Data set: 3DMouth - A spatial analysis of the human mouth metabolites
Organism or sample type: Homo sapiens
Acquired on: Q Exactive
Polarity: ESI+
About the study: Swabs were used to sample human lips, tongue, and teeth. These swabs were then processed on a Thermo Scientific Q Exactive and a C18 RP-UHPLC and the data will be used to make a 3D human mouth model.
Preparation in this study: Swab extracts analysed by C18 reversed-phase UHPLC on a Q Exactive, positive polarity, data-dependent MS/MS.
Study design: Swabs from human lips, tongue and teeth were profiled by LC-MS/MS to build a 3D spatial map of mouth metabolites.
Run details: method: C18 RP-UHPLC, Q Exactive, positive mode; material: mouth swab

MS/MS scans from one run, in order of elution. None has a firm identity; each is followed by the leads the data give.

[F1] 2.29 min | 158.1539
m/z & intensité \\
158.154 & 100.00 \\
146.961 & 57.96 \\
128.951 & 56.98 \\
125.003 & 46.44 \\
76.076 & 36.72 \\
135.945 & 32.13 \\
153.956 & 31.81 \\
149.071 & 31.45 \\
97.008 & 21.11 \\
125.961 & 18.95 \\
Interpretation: C9H20NO+; most likely C9H19NO as [M+H]+. No structure assigned. Much of the strong signal is not assigned to this ion.

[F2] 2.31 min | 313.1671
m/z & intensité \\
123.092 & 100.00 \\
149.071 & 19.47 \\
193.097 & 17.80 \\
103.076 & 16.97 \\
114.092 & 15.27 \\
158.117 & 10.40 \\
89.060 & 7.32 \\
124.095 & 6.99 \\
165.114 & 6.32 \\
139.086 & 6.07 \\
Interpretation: Low-mass fragments fit 123.092 C7H11N2+, 89.060 C4H9O2+. Candidate ion formulas, none certain: C17H21N4O2+ (87% of fragment height); C15H26N2O3P+ (87% of fragment height).

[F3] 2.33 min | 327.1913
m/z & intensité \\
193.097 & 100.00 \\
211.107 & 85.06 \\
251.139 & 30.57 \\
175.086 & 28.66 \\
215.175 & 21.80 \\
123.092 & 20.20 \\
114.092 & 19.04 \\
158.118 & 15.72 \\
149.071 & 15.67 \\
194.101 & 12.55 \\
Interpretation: Low-mass fragments fit 123.092 C7H11N2+. Candidate ion formulas, none certain: C16H27N2O5+ (85% of fragment height).

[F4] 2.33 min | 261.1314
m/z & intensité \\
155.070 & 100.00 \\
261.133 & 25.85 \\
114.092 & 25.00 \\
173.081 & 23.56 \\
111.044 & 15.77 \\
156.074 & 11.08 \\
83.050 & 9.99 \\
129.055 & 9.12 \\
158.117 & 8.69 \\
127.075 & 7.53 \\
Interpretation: Reads as magnesium adduct ion (MgC12H19N3O2+).

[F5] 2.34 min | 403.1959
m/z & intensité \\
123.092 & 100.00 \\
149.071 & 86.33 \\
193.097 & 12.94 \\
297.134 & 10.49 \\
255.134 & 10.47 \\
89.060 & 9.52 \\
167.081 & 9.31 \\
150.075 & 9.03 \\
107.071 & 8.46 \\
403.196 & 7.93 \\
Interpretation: Low-mass fragments fit 123.092 C7H11N2+, 107.071 C4H11O3+, 89.060 C4H9O2+.

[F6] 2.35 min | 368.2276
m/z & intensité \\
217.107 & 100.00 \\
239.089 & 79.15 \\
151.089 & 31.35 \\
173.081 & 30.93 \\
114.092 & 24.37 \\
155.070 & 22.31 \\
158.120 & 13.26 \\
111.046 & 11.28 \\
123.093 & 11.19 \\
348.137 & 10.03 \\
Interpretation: Low-mass fragments fit 123.093 C7H11N2+, 111.046 C6H7O2+.

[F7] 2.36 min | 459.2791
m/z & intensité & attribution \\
89.060 & 100.00 & C4H9O2+ (*CCOCCO) \\
133.086 & 54.10 & C6H13O3+ (*CCOCCOCCO) \\
177.115 & 12.23 &  \\
158.120 & 7.29 &  \\
114.092 & 6.90 &  \\
87.045 & 6.76 & C4H7O2+ \\
215.176 & 4.57 &  \\
90.064 & 4.01 &  \\
251.080 & 3.71 &  \\
134.091 & 3.30 &  \\
Interpretation: [M+H]+ of C20H42O11, probably decaethylene glycol, OCCOCCOCCOCCOCCOCCOCCOCCOCCOCCO. Likely class: Organooxygen compounds.
Possible structures for C20H42O11 [M+H]+ (probability): 0.90 decaethylene glycol, OCCOCCOCCOCCOCCOCCOCCOCCOCCOCCO; 0.10 something else

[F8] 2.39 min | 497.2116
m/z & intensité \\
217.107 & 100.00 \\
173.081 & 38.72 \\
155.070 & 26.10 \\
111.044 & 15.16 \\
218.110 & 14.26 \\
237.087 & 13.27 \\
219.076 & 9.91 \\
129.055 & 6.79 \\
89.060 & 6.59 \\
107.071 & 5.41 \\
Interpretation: Reads as magnesium adduct ion (MgC17H37N4O9S+). A better scan would help confirm this.

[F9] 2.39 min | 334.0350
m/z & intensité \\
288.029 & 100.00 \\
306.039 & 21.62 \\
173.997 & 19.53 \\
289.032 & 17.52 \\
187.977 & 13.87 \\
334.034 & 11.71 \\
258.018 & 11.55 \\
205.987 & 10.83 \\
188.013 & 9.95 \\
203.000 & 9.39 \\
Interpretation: Reads as iron adduct ion (FeC11H18O8+).

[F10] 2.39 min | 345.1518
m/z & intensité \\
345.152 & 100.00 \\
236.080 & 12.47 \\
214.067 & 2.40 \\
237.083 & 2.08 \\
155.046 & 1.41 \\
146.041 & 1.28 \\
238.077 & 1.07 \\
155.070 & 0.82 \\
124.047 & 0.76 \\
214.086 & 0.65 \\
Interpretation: The ion is C14H26NaO8+. Another ion of the same compound would help confirm this.

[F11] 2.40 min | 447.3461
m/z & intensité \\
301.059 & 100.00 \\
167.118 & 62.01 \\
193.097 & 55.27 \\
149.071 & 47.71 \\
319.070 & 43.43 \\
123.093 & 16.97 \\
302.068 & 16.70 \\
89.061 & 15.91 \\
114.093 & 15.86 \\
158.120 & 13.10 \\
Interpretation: Low-mass fragments fit 123.093 C7H11N2+, 114.093 C6H12NO+, 89.061 C4H9O2+.

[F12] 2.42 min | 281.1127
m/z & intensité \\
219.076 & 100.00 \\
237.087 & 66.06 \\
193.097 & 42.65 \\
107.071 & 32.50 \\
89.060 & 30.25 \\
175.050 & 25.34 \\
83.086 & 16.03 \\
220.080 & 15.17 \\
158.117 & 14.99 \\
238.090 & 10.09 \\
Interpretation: Low-mass fragments fit 107.071 C4H11O3+, 89.060 C4H9O2+, 83.086 C6H11+. Candidate ion formulas, none certain: C13H17N2O5+ (80% of fragment height).

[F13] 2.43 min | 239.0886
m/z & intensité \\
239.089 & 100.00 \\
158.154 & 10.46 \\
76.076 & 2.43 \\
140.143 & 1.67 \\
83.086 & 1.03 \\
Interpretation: The ion is C10H16NaO5+. Another ion of the same compound would help confirm this.

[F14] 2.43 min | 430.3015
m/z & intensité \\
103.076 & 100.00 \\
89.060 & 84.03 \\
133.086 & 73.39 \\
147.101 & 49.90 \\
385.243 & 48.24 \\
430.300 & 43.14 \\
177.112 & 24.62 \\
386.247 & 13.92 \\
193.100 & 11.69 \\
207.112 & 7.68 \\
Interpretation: Mass differences fit C2H7N to 385.243. Low-mass fragments fit 89.060 C4H9O2+.

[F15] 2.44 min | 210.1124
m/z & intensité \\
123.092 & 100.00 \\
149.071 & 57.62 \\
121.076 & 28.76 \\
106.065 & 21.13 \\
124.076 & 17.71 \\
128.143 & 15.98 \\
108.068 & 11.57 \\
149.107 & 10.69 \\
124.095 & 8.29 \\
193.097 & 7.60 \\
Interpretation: Best ion formula, uncertain: C11H16NO3+. The call may need more than this one scan. Much of the strong signal is not assigned to this ion.

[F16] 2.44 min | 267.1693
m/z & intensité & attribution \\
167.081 & 100.00 & C8H11N2O2+ \\
83.086 & 30.54 & C6H11+ \\
149.071 & 27.73 & C8H9N2O+ \\
168.085 & 10.98 &  \\
121.076 & 7.45 & C7H9N2+ \\
193.097 & 5.33 & C10H13N2O2+ \\
123.092 & 4.56 & C7H11N2+ \\
124.076 & 3.81 &  \\
150.075 & 2.77 &  \\
249.159 & 2.40 &  \\
Interpretation: Best ion formula, uncertain: C14H23N2O3+.

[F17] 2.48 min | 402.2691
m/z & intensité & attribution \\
103.076 & 100.00 & C5H11O2+ \\
149.071 & 95.02 &  \\
89.060 & 84.91 & C4H9O2+ \\
123.092 & 79.44 &  \\
133.086 & 57.37 & C6H13O3+ \\
147.101 & 36.30 & C7H15O3+ \\
193.097 & 26.81 &  \\
385.242 & 22.71 & C17H37O9+ \\
177.112 & 15.61 & C8H17O4+ \\
255.134 & 13.18 &  \\
Interpretation: C17H40NO9+; most likely C17H36O9 as [M+NH4]+. No structure assigned.
Possible structures for C17H36O9 [M+NH4]+ (probability): 0.30 COCCOCCOCCOCCOCCOCCOCCOCCO; 0.70 something else

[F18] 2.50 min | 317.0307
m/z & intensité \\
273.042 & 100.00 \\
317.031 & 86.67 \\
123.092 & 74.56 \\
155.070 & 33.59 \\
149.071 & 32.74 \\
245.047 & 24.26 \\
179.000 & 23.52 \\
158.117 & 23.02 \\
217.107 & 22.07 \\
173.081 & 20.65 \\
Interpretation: Mass differences fit CO2 to 273.042.

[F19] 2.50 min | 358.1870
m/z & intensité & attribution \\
167.118 & 100.00 & C9H15N2O+ \\
149.071 & 33.67 & C8H9N2O+ \\
193.097 & 22.01 & C10H13N2O2+ \\
166.097 & 21.29 & C8H12N3O+ \\
123.092 & 16.83 & C7H11N2+ \\
122.084 & 14.06 &  \\
149.107 & 12.49 & C9H13N2+ \\
168.121 & 11.07 &  \\
175.086 & 8.33 & C10H11N2O+ \\
358.187 & 8.00 & C18H24N5O3+ precursor \\
Interpretation: C18H24N5O3+; most likely C18H23N5O3 as [M+H]+. No structure assigned.

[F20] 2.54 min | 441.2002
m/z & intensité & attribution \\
441.201 & 100.00 & C23H26N6NaO2+ precursor \\
319.116 & 21.57 & C16H16N4NaO2+ \\
114.092 & 12.90 & C6H12NO+ \\
224.126 & 5.18 &  \\
293.138 & 5.08 & C15H18N4NaO+ \\
320.126 & 3.81 &  \\
158.120 & 2.84 &  \\
123.093 & 1.32 & C7H11N2+ \\
102.093 & 1.20 & C5H12NO+ \\
386.074 & 1.00 &  \\
Interpretation: [M+Na]+ of C23H26N6O2; a weak lead is Cc1ccc(NC(=O)NC(C)c2ccccn2)cc1NC(=O)NC(C)c1ccccn1 or something close to it. Likely class: Benzene and substituted derivatives. Another ion of the same compound would help confirm this.

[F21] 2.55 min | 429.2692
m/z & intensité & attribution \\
103.076 & 100.00 & C5H11O2+ (*CCOCCOC) \\
89.060 & 95.07 & C4H9O2+ \\
133.086 & 47.92 & C6H13O3+ \\
147.101 & 27.03 & C7H15O3+ (*CCOCCOCCOC) \\
177.112 & 9.80 & C8H17O4+ \\
104.079 & 6.84 &  \\
87.045 & 6.65 & C4H7O2+ \\
90.064 & 5.01 &  \\
134.089 & 3.86 &  \\
149.071 & 3.75 &  \\
Interpretation: [M+H]+ of C19H40O10, probably nonaethylene glycol monomethyl ether, COCCOCCOCCOCCOCCOCCOCCOCCOCCO. Likely class: Organooxygen compounds.
Possible structures for C19H40O10 [M+H]+ (probability): 0.76 nonaethylene glycol monomethyl ether, COCCOCCOCCOCCOCCOCCOCCOCCOCCO; 0.24 something else

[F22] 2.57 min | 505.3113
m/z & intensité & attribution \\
158.117 & 100.00 & C8H16NO2+ \\
114.092 & 39.18 & C6H12NO+ \\
505.311 & 35.99 & C24H45N2O9+ precursor \\
155.070 & 26.98 &  \\
261.133 & 16.33 & C12H21O6+ \\
159.121 & 8.76 &  \\
173.081 & 8.50 & C8H13O4+ \\
239.088 & 4.85 & C7H15N2O7+ \\
123.092 & 4.08 & C7H11N2+ \\
111.044 & 3.11 &  \\
Interpretation: Best ion formula, uncertain: C24H45N2O9+.

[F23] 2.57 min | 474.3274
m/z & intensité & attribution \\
103.076 & 100.00 & C5H11O2+ \\
89.060 & 97.27 & C4H9O2+ \\
133.086 & 89.45 & C6H13O3+ \\
147.101 & 52.83 & C7H15O3+ \\
474.327 & 50.34 & C21H48NO10+ precursor \\
429.269 & 38.21 & C19H41O10+ \\
177.112 & 30.05 & C8H17O4+ \\
193.097 & 12.47 &  \\
327.201 & 8.14 & C14H31O8+ \\
87.045 & 7.51 & C4H7O2+ \\
Interpretation: C21H48NO10+; most likely C21H44O10 as [M+NH4]+. No structure assigned. Likely class: Organooxygen compounds. A better scan would help confirm this.

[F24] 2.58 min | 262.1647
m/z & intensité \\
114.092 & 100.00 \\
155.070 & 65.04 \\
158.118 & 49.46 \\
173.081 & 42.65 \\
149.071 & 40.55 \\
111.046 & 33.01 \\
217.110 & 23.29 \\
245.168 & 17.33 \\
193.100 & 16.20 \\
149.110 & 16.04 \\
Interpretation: C12H24NO5+; most likely C12H23NO5 as [M+H]+. No structure assigned.

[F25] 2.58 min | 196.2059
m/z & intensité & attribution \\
196.206 & 100.00 & C13H26N+ precursor \\
114.128 & 19.12 & C7H16N+ (*N(C)C1CCCCC1) \\
83.086 & 6.09 & C6H11+ (*C1CCCCC1) \\
115.131 & 1.64 &  \\
Interpretation: [M+H]+ of C13H25N, probably N,N-Dicyclohexylmethylamine, CN(C1CCCCC1)C1CCCCC1. Likely class: Organonitrogen compounds.
Possible structures for C13H25N [M+H]+ (probability): 0.88 N,N-Dicyclohexylmethylamine, CN(C1CCCCC1)C1CCCCC1; 0.05 N-hept-6-enylcyclohexanamine, C=CCCCCCNC1CCCCC1; 0.07 something else

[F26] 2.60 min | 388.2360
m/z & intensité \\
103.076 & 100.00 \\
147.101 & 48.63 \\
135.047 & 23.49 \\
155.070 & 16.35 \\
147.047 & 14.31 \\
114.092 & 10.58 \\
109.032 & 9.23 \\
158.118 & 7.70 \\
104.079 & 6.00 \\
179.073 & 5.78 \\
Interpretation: Not annotated.

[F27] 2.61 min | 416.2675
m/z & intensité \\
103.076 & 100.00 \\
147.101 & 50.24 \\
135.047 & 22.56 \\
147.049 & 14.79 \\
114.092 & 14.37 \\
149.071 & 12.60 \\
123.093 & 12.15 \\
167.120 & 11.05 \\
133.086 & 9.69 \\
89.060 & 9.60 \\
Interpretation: Low-mass fragments fit 123.093 C7H11N2+, 89.060 C4H9O2+.

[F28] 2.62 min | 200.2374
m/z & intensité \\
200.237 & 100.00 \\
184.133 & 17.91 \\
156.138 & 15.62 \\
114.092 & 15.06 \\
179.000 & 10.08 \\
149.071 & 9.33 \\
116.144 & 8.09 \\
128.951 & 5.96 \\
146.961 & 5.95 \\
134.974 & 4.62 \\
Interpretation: Best ion formula, uncertain: C13H30N+.

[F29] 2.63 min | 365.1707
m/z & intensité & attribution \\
155.070 & 100.00 &  \\
259.107 & 96.24 & C14H15N2O3+ \\
213.102 & 74.80 & C13H13N2O+ \\
365.170 & 68.55 & C18H25N2O6+ precursor \\
193.097 & 47.78 & C10H13N2O2+ \\
149.071 & 35.45 & C8H9N2O+ \\
175.050 & 35.08 & C9H7N2O2+ \\
215.118 & 25.12 & C13H15N2O+ \\
260.111 & 21.42 &  \\
114.092 & 21.41 & C6H12NO+ \\
Interpretation: C18H25N2O6+; most likely C18H24N2O6 as [M+H]+. No structure assigned.

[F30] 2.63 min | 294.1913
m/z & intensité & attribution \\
89.060 & 100.00 & C4H9O2+ \\
123.092 & 92.29 &  \\
114.093 & 60.99 &  \\
133.086 & 54.44 & C6H13O3+ \\
149.073 & 45.73 &  \\
102.092 & 37.21 &  \\
202.110 & 26.07 &  \\
251.151 & 22.01 & C11H23O6+ \\
80.056 & 21.50 &  \\
217.110 & 20.70 &  \\
Interpretation: Best ion formula, uncertain: C13H28NO6+. A better scan would help confirm this.

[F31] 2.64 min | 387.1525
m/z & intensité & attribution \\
387.152 & 100.00 & C18H24N2NaO6+ precursor \\
103.076 & 26.56 & C5H11O2+ \\
147.101 & 11.87 & C7H15O3+ \\
135.047 & 5.91 &  \\
155.070 & 5.03 &  \\
147.047 & 3.90 &  \\
89.060 & 2.87 & C4H9O2+ \\
114.092 & 2.84 & C6H12NO+ \\
158.117 & 2.40 & C8H16NO2+ \\
109.032 & 2.19 &  \\
Interpretation: C18H24N2NaO6+; most likely C18H24N2O6 as [M+Na]+. No structure assigned. Another ion of the same compound would help confirm this.

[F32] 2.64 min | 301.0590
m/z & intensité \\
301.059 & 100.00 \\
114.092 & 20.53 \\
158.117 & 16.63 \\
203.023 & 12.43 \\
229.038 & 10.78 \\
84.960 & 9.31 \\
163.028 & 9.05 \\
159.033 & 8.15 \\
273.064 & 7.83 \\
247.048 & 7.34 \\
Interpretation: Likely metal adduct ion.

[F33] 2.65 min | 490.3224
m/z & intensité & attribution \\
103.076 & 100.00 & C5H11O2+ (*CCOCCOC) \\
89.060 & 88.13 & C4H9O2+ \\
133.086 & 58.59 & C6H13O3+ \\
147.101 & 38.45 & C7H15O3+ (*CCOCCOCCOC) \\
177.112 & 19.34 & C8H17O4+ \\
473.295 & 13.77 & C21H45O11+ \\
87.045 & 7.14 & C4H7O2+ \\
104.079 & 5.82 &  \\
134.089 & 4.91 &  \\
474.298 & 4.41 &  \\
Interpretation: [M+NH4]+ of C21H44O11, probably COCCOCCOCCOCCOCCOCCOCCOCCOCCOCCO. Likely class: Organooxygen compounds.
Possible structures for C21H44O11 [M+NH4]+ (probability): 0.75 COCCOCCOCCOCCOCCOCCOCCOCCOCCOCCO; 0.25 something else

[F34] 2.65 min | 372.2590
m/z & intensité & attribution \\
103.076 & 100.00 & C5H11O2+ (*CCOCCOC) \\
147.101 & 36.82 & C7H15O3+ (*CCOCCOCCOC) \\
372.259 & 10.36 & C16H38NO8+ precursor \\
104.079 & 6.24 &  \\
355.232 & 4.91 & C16H35O8+ \\
89.060 & 4.89 & C4H9O2+ (*COCCOC) \\
133.086 & 3.80 &  \\
148.105 & 3.43 &  \\
123.092 & 2.63 &  \\
191.128 & 2.26 &  \\
Interpretation: [M+NH4]+ of C16H34O8, probably COCCOCCOCCOCCOCCOCCOCCOC. Likely class: Organooxygen compounds.
Possible structures for C16H34O8 [M+NH4]+ (probability): 0.80 COCCOCCOCCOCCOCCOCCOCCOC; 0.20 something else
